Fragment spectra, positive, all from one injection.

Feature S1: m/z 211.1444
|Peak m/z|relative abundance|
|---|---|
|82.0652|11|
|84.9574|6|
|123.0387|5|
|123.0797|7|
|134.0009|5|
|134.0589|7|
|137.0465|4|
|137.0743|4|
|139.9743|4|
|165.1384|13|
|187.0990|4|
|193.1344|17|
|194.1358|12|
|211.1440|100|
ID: Ion formula probably C11H19N2O2+. The call may need more than this one scan. RT = 2.3 min

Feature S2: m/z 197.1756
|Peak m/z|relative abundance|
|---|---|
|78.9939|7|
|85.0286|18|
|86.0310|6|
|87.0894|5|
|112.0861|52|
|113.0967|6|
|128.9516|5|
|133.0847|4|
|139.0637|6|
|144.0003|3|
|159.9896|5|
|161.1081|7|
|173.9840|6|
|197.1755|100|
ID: Small ions: 112.0861 C5H10N3+. RT = 2.3 min

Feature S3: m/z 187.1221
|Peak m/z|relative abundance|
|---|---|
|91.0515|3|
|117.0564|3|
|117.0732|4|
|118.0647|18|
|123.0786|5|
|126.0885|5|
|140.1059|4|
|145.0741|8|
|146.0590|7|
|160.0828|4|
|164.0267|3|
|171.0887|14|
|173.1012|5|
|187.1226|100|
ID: Ion formula probably C12H15N2+. RT = 2.5 min

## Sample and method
Organism: Homo sapiens
Mass spectrometer: maXis
Study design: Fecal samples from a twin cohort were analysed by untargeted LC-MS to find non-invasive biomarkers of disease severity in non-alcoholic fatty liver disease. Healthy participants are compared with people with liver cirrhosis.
Run details: clinical group: healthy; material: feces; method: reverse phase C18, ESI positive, maXis II; extract: methanol-water (1:1)
Title: twin study
